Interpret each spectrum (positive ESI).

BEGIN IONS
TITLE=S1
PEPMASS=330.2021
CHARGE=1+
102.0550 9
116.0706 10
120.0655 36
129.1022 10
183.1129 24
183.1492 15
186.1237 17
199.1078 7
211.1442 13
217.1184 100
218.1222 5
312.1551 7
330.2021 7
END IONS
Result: [M+H]+ of C15H27N3O5; a weak lead is Ile-Pro-Thr, CCC(C)C(N)C(=O)N1CCCC1C(=O)NC(C(=O)O)C(C)O or something close to it. Confidence 0.52. tR 46 s.
Structure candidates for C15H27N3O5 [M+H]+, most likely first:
0.23 Ile-Pro-Thr, CCC(C)C(N)C(=O)N1CCCC1C(=O)NC(C(=O)O)C(C)O
0.09 Leu-Pro-Thr, CC(C)CC(N)C(=O)N1CCCC1C(=O)NC(C(=O)O)C(C)O
0.68 other
Fragment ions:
102.0550 C4H8NO2+
116.0706 C5H10NO2+
183.1129 C9H15N2O2+ (C6H13NO3 lost)
183.1492 C10H19N2O+ (C5H9NO4 lost)
186.1237 C8H16N3O2+ (C7H12O3 lost)
199.1078 C9H15N2O3+ (C6H13NO2 lost)
211.1442 C11H19N2O2+ (C4H9NO3 lost)
217.1184 C9H17N2O4+ (C6H11NO lost)
330.2021 C15H28N3O5+ (precursor)

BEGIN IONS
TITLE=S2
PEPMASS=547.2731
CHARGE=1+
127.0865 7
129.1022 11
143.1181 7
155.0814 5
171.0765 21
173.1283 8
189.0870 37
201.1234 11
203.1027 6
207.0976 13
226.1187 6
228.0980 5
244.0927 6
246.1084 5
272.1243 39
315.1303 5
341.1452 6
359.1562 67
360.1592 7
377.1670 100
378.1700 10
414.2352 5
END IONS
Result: Likely formula C22H38N6O10 ([M+H]+, ion C22H39N6O10+). Confidence 0.86. tR 55 s.
Fragment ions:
127.0865 C6H11N2O+
143.1181 C7H15N2O+
155.0814 C7H11N2O2+
171.0765 C7H11N2O3+
173.1283 C8H17N2O2+
189.0870 C7H13N2O4+
201.1234 C9H17N2O3+
203.1027 C8H15N2O4+
207.0976 C7H15N2O5+
226.1187 C10H16N3O3+
228.0980 C9H14N3O4+
244.0927 C9H14N3O5+
246.1084 C9H16N3O5+
272.1243 C11H18N3O5+
315.1303 C12H19N4O6+
359.1562 C14H23N4O7+ (C8H16N2O3 lost)
377.1670 C14H25N4O8+ (C8H14N2O2 lost)

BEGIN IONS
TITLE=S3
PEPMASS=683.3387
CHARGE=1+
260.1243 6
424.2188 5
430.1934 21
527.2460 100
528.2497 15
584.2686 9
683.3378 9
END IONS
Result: Best ion formula, uncertain: C29H47N8O11+. Confidence 0.59. tR 59 s.
Fragment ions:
260.1243 C10H18N3O5+
430.1934 C17H28N5O8+
527.2460 C22H35N6O9+ (C7H12N2O2 lost)
584.2686 C24H38N7O10+ (C5H9NO lost)
683.3378 C29H47N8O11+ (precursor)

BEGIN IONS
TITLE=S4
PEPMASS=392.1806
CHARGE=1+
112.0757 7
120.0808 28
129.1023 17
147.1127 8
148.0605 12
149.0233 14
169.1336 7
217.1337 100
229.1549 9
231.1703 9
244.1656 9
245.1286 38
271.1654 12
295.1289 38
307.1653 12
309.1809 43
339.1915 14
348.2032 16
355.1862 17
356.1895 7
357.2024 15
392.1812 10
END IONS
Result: Small ions: 169.1336 C9H17N2O+, 147.1127 C6H15N2O2+, 112.0757 C6H10NO+. No formula scored well. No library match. tR 70 s.

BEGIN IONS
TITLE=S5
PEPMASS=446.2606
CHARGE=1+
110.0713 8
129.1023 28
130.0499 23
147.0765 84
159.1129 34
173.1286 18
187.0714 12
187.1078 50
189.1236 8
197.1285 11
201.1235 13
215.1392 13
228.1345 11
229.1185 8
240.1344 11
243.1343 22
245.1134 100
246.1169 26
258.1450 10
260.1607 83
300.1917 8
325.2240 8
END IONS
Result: Best ion formula, uncertain: C19H36N5O7+. Confidence 0.80. tR 80 s.
Fragment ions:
110.0713 C5H8N3+
130.0499 C5H8NO3+
147.0765 C5H11N2O3+
159.1129 C7H15N2O2+
173.1286 C8H17N2O2+
187.0714 C7H11N2O4+
187.1078 C8H15N2O3+
189.1236 C8H17N2O3+
197.1285 C10H17N2O2+
201.1235 C9H17N2O3+
215.1392 C10H19N2O3+
228.1345 C10H18N3O3+
229.1185 C10H17N2O4+
240.1344 C11H18N3O3+
243.1343 C11H19N2O4+
245.1134 C10H17N2O5+
258.1450 C11H20N3O4+ (C8H16N2O3 lost)
260.1607 C11H22N3O4+ (C8H14N2O3 lost)
300.1917 C14H26N3O4+ (C5H10N2O3 lost)
325.2240 C16H29N4O3+ (C3H7NO4 lost)

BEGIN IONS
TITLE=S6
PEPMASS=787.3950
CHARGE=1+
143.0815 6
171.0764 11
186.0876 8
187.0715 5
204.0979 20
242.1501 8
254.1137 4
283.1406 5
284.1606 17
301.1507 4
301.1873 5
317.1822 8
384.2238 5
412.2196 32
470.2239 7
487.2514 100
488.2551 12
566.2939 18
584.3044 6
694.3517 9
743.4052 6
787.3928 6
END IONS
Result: Small ions: 171.0764 C7H11N2O3+, 143.0815 C6H11N2O2+. No formula scored well. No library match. tR 88 s.

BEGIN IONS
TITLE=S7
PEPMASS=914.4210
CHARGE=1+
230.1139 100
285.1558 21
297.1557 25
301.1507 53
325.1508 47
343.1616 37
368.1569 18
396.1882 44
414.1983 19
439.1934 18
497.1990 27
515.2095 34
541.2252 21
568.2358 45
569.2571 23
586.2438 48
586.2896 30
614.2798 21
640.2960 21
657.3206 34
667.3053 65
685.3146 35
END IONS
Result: No formula scored well. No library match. tR 89 s.

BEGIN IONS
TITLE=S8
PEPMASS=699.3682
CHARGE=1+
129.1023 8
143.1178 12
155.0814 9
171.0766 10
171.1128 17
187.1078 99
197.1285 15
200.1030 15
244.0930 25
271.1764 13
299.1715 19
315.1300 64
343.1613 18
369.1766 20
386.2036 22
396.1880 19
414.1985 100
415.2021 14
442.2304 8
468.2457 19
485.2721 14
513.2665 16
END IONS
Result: Small ions: 171.1128 C8H15N2O2+, 171.0766 C7H11N2O3+, 155.0814 C7H11N2O2+, 143.1178 C7H15N2O+. Formula candidates: C39H48FN6O5+ 0.25. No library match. tR 113 s.

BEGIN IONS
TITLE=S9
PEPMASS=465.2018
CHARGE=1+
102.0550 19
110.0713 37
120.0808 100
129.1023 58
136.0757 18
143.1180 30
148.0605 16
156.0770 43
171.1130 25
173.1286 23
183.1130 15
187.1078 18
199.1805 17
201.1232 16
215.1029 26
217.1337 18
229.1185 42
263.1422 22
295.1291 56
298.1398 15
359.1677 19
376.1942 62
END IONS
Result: Small ions: 173.1286 C8H17N2O2+, 171.1130 C8H15N2O2+, 156.0770 C6H10N3O2+, 148.0605 C5H10NO4+, 143.1180 C7H15N2O+, 110.0713 C5H8N3+, 102.0550 C4H8NO2+. Formula candidates: C18H33N4O8S+ 0.21. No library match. tR 126 s.

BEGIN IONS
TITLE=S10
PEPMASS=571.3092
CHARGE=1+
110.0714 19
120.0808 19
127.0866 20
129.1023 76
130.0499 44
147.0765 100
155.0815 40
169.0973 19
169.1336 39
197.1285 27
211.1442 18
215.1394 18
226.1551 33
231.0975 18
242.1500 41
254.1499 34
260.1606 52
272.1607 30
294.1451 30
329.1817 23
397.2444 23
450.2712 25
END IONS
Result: Likely formula C25H42N6O9 ([M+H]+, ion C25H43N6O9+). Confidence 0.89. tR 135 s.
Fragment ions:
110.0714 C5H8N3+
127.0866 C6H11N2O+
130.0499 C5H8NO3+
147.0765 C5H11N2O3+
155.0815 C7H11N2O2+
169.0973 C8H13N2O2+
169.1336 C9H17N2O+
197.1285 C10H17N2O2+
211.1442 C11H19N2O2+
215.1394 C10H19N2O3+
226.1551 C11H20N3O2+
231.0975 C9H15N2O5+
242.1500 C11H20N3O3+
254.1499 C12H20N3O3+
260.1606 C11H22N3O4+
272.1607 C12H22N3O4+
294.1451 C14H20N3O4+

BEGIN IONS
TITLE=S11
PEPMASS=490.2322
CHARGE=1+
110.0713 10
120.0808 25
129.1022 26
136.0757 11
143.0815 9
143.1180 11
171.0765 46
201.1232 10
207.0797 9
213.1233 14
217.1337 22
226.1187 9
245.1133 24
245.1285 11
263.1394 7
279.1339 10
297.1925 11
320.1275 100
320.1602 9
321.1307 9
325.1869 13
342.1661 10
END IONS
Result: Small ions: 171.0765 C7H11N2O3+, 143.1180 C7H15N2O+, 143.0815 C6H11N2O2+, 110.0713 C5H8N3+. No formula scored well. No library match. tR 144 s.

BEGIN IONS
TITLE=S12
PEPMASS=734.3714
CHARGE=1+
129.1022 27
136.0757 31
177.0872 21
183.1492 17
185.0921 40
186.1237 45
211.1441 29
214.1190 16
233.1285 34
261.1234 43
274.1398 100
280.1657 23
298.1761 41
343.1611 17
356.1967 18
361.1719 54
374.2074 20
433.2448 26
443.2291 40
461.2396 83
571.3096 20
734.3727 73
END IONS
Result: Likely formula C34H51N7O11 ([M+H]+, ion C34H52N7O11+). Confidence 0.79. tR 148 s.
Fragment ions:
177.0872 C6H13N2O4+
183.1492 C10H19N2O+
185.0921 C8H13N2O3+
186.1237 C8H16N3O2+
211.1441 C11H19N2O2+
214.1190 C9H16N3O3+
233.1285 C13H17N2O2+
261.1234 C14H17N2O3+
274.1398 C11H20N3O5+
280.1657 C14H22N3O3+
298.1761 C14H24N3O4+
356.1967 C20H26N3O3+
374.2074 C20H28N3O4+
734.3727 C34H52N7O11+ (precursor)

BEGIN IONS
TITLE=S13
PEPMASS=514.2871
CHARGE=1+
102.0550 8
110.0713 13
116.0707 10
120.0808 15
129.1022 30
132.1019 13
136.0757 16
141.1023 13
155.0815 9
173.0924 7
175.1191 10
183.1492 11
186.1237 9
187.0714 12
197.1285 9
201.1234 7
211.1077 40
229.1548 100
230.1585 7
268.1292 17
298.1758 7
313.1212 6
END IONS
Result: Small ions: 173.0924 C7H13N2O3+, 155.0815 C7H11N2O2+, 141.1023 C7H13N2O+, 132.1019 C6H14NO2+, 116.0707 C5H10NO2+, 110.0713 C5H8N3+, 102.0550 C4H8NO2+. Formula candidates: C23H40N5O8+ 0.31. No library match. tR 158 s.

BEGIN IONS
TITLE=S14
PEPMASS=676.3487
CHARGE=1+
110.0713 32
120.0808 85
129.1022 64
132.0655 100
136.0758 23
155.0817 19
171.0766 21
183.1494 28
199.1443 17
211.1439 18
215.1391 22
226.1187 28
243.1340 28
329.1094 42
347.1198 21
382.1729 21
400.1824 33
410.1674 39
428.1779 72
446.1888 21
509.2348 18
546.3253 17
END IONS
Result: Small ions: 171.0766 C7H11N2O3+, 155.0817 C7H11N2O2+, 132.0655 C5H10NO3+, 110.0713 C5H8N3+. No formula scored well. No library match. tR 163 s.

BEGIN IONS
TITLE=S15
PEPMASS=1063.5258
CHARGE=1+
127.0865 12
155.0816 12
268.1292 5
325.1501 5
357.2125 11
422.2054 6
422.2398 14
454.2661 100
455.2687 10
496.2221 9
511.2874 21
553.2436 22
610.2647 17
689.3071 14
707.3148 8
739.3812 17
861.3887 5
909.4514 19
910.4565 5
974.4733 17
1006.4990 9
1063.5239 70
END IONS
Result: Small ions: 155.0816 C7H11N2O2+, 127.0865 C6H11N2O+. No formula scored well. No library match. tR 173 s.

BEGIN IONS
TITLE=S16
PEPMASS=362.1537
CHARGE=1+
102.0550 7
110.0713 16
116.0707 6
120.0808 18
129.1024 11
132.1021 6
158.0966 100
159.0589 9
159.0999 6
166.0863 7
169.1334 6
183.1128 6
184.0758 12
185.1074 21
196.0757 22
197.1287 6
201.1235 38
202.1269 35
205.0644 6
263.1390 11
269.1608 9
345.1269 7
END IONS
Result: Formula candidates: C18H24N3O3S+ 0.89. If right, neutral C18H23N3O3S, [M+H]+. If C18H24N3O3S+: peaks explained: 345.1269 C18H21N2O3S+, 263.1390 C14H19N2O3+, 202.1269 C10H20NOS+, 201.1235 C9H17N2O3+, 197.1287 C10H17N2O2+, 185.1074 C12H13N2+, 183.1128 C9H15N2O2+, 169.1334 C9H17N2O+, 166.0863 C9H12NO2+, 159.0589 C6H11N2OS+, 158.0966 C11H12N+, 132.1021 C6H14NO2+, 116.0707 C5H10NO2+, 110.0713 C5H8N3+, 102.0550 C4H8NO2+. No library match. tR 174 s.

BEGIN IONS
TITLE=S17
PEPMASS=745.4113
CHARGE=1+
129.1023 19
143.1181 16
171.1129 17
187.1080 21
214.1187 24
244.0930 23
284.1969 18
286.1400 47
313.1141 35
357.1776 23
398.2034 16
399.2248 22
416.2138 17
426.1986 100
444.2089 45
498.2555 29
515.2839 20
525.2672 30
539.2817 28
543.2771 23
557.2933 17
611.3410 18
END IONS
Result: Small ions: 171.1129 C8H15N2O2+, 143.1181 C7H15N2O+. No formula scored well. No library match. tR 179 s.

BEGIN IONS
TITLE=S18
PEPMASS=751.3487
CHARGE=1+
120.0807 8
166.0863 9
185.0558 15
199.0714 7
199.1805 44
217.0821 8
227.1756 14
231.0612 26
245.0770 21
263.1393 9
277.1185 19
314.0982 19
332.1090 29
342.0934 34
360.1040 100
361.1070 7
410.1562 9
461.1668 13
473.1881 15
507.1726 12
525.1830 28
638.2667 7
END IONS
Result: Likely formula C34H50N6O13 ([M+H]+, ion C34H51N6O13+). Confidence 0.90. tR 180 s.
Fragment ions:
166.0863 C9H12NO2+
185.0558 C7H9N2O4+
199.0714 C8H11N2O4+
199.1805 C11H23N2O+
217.0821 C8H13N2O5+
227.1756 C12H23N2O2+
231.0612 C8H11N2O6+
245.0770 C9H13N2O6+
263.1393 C14H19N2O3+
277.1185 C14H17N2O4+
314.0982 C12H16N3O7+
332.1090 C12H18N3O8+
342.0934 C13H16N3O8+
360.1040 C13H18N3O9+
410.1562 C18H24N3O8+
473.1881 C19H29N4O10+
507.1726 C22H27N4O10+
525.1830 C22H29N4O11+
638.2667 C28H40N5O12+ (C6H11NO lost)

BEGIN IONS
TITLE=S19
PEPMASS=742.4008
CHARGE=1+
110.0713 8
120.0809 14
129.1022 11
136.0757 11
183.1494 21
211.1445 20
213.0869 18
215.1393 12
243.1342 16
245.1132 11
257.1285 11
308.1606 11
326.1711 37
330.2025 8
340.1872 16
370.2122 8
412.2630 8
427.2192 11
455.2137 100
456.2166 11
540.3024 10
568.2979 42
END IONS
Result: Small ions: 110.0713 C5H8N3+. No formula scored well. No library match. tR 190 s.

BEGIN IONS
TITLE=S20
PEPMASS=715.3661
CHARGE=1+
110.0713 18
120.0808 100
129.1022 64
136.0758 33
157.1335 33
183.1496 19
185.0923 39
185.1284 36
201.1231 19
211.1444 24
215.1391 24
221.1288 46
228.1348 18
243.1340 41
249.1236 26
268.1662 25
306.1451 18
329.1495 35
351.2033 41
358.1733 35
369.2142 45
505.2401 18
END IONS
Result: Small ions: 157.1335 C8H17N2O+, 110.0713 C5H8N3+. Formula candidates: C34H55N2O14+ 0.08. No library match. tR 190 s.

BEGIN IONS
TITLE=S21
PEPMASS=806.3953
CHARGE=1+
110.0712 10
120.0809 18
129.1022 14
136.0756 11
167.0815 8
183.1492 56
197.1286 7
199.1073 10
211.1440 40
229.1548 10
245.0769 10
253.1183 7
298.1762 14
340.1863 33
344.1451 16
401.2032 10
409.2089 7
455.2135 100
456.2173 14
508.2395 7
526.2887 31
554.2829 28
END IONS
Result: Small ions: 167.0815 C8H11N2O2+, 110.0712 C5H8N3+. No formula scored well. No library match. tR 193 s.

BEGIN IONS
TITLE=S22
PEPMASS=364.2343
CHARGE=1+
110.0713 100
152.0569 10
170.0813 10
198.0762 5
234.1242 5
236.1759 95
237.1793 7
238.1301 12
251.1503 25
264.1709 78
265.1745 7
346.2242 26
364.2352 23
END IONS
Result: Best ion formula, uncertain: C18H30N5O3+. Confidence 0.51. tR 198 s.
Fragment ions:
110.0713 C5H8N3+
152.0569 C5H6N5O+
170.0813 C8H12NO3+ (C10H18N4 lost)
234.1242 C12H16N3O2+ (C6H14N2O lost)
236.1759 C13H22N3O+ (C5H8N2O2 lost)
238.1301 C10H16N5O2+ (C8H14O lost)
251.1503 C12H19N4O2+ (C6H11NO lost)
264.1709 C14H22N3O2+ (C4H8N2O lost)
346.2242 C18H28N5O2+ (H2O lost)
364.2352 C18H30N5O3+ (precursor)

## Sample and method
Source: Pseudomonas sp. OV546
MS platform: Q Exactive
Medium: R2A
Method: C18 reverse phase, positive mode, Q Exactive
Strain: Pseudomonas sp. OV546
Extract: methanol-water (1:1)
Material: culture supernatant
Title: Populus trees 153 microbial isolates
MassIVE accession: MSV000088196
